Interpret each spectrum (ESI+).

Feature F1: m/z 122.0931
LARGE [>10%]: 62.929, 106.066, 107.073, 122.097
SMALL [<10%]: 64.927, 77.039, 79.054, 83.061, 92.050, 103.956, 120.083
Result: No formula scored well. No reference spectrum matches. tR 25.2 min.

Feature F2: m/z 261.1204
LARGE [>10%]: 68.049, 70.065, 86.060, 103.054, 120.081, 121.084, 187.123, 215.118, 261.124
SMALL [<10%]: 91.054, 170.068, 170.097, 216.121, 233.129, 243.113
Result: Fragments with one fitting formula: 120.081 C8H10N+, 103.054 C8H7+, 91.054 C7H7+, 86.060 C4H8NO+, 70.065 C4H8N+, 68.049 C4H6N+. No formula scored well. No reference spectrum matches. tR 7.4 min.

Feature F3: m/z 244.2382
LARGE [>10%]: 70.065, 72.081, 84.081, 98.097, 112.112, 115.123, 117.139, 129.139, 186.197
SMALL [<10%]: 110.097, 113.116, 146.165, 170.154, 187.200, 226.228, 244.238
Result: Ion C13H30N3O+, likely [M+H]+ of C13H29N3O; structure open. (p = 0.77). tR 1.2 min.
Assigned peaks: m/z 70.065 C4H8N+ | m/z 72.081 C4H10N+ | m/z 84.081 C5H10N+ | m/z 98.097 C6H12N+ | m/z 110.097 C7H12N+ | m/z 112.112 C7H14N+ | m/z 115.123 C6H15N2+ | m/z 117.139 C6H17N2+ | m/z 129.139 C7H17N2+ | m/z 170.154 C10H20NO+ (C3H10N2 lost) | m/z 186.197 C10H24N3+ (C3H6O lost) | m/z 226.228 C13H28N3+ (H2O lost) | m/z 244.238 precursor

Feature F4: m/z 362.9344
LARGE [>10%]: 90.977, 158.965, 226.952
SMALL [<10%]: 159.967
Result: Reads as salt cluster ion (C2H9O10SNa6+). (p = 0.97). tR 22.8 min.

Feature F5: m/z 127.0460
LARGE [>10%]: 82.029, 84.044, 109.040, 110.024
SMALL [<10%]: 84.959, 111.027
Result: No formula scored well. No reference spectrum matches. tR 4.5 min.

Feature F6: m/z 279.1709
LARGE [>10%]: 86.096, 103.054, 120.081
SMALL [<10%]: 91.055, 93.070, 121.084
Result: Tentatively 2-[[(2S)-2-amino-3-phenylpropanoyl]amino]hexanoic acid, CCCCC(NC(=O)C(N)Cc1ccccc1)C(=O)O or a related isomer (C15H22N2O3, [M+H]+). Class: Carboxylic acids and derivatives. (p = 0.52). tR 7.9 min.
Assigned peaks: m/z 86.096 C5H12N+ | m/z 103.054 C8H7+ | m/z 120.081 C8H10N+

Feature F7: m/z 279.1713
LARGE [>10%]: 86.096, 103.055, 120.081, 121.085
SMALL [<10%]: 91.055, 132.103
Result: Tentatively 2-[[(2S)-2-amino-3-phenylpropanoyl]amino]hexanoic acid, CCCCC(NC(=O)C(N)Cc1ccccc1)C(=O)O or a related isomer (C15H22N2O3, [M+H]+). Class: Carboxylic acids and derivatives. (p = 0.52). tR 7.5 min.
Assigned peaks: m/z 86.096 C5H12N+ | m/z 103.055 C8H7+ | m/z 120.081 C8H10N+ | m/z 132.103 C6H14NO2+

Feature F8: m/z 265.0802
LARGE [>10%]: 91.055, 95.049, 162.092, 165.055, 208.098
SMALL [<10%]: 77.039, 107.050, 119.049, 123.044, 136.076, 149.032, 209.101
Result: The ion is C10H14N2NaO5+. This ion alone may not settle the call. Much of the strong signal is not assigned to this ion. tR 4.3 min.

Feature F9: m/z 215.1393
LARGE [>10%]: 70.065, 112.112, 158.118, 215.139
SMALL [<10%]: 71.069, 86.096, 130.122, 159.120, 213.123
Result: Tentatively H-Pro-Val-OH, CC(C)C(NC(=O)C1CCCN1)C(=O)O or a related isomer (C10H18N2O3, [M+H]+). Class: Carboxylic acids and derivatives. (p = 0.58). tR 5.8 min.
Candidates for C10H18N2O3 [M+H]+, with the chance of each: 58% H-Pro-Val-OH, CC(C)C(NC(=O)C1CCCN1)C(=O)O | 42% something else
Assigned peaks: m/z 70.065 C4H8N+ | m/z 86.096 C5H12N+ | m/z 112.112 C7H14N+ | m/z 158.118 C8H16NO2+ (C2H3NO lost) | m/z 215.139 precursor

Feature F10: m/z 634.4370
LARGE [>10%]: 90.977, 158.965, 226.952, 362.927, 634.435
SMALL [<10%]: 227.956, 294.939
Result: Ion formula probably C29H64NO13+. The call may need more than this one scan. Much of the strong signal is not assigned to this ion. tR 23.3 min.

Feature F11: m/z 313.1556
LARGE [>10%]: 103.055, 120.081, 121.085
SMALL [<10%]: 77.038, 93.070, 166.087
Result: Likely Phe-Phe, NC(Cc1ccccc1)C(=O)NC(Cc1ccccc1)C(=O)O or a close isomer (C18H20N2O3, [M+H]+). Class: Carboxylic acids and derivatives. (p = 0.90). tR 8.3 min.
Candidates for C18H20N2O3 [M+H]+, with the chance of each: 90% Phe-Phe, NC(Cc1ccccc1)C(=O)NC(Cc1ccccc1)C(=O)O | 10% something else
Assigned peaks: m/z 77.038 C6H5+ | m/z 103.055 C8H7+ | m/z 120.081 C8H10N+ | m/z 166.087 C9H12NO2+

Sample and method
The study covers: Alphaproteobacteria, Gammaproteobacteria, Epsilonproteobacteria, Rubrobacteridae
MS platform: maXis
Study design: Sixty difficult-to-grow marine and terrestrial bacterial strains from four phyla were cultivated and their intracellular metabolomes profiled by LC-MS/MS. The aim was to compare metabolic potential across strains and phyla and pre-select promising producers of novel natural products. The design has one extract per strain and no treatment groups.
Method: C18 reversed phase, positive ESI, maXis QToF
Material: bacterial cells
Extract: acetone extract of biomass
Dataset: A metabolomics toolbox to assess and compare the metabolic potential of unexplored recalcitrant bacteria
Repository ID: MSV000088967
